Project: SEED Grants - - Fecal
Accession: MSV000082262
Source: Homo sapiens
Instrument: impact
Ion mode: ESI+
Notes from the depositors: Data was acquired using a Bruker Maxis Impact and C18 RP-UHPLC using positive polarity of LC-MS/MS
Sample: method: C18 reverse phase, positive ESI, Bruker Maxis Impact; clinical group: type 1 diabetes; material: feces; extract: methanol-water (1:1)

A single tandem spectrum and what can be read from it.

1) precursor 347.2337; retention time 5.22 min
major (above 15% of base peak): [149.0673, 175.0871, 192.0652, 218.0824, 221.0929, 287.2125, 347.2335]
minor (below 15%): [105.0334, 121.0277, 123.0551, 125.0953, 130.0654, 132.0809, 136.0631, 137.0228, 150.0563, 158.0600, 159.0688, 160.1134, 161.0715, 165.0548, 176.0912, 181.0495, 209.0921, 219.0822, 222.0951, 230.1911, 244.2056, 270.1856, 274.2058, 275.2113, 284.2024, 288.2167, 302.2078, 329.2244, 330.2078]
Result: Composition C20H31N2O3+; not identified further. A better scan would help confirm this. (p = 0.91).
Peak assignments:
- m/z 105.0334 C7H5O+
- m/z 121.0277 C7H5O2+
- m/z 123.0551 C6H7N2O+
- m/z 125.0953 C8H13O+
- m/z 130.0654 C9H8N+
- m/z 132.0809 C9H10N+
- m/z 137.0228 C7H5O3+
- m/z 150.0563 C8H8NO2+
- m/z 158.0600 C10H8NO+
- m/z 160.1134 C11H14N+
- m/z 161.0715 C9H9N2O+
- m/z 165.0548 C9H9O3+
- m/z 175.0871 C10H11N2O+
- m/z 192.0652 C10H10NO3+
- m/z 209.0921 C10H13N2O3+
- m/z 218.0824 C12H12NO3+
- m/z 221.0929 C11H13N2O3+
- m/z 230.1911 C16H24N+
- m/z 244.2056 C17H26N+
- m/z 270.1856 C18H24NO+ (loss of C2H7NO2)
- m/z 275.2113 C17H27N2O+ (loss of C3H4O2)
- m/z 284.2024 C19H26NO+ (loss of CH5NO2)
- m/z 287.2125 C18H27N2O+ (loss of C2H4O2)
- m/z 329.2244 C20H29N2O2+ (loss of H2O)
- m/z 330.2078 C20H28NO3+ (loss of NH3)
- m/z 347.2335 C20H31N2O3+ precursor
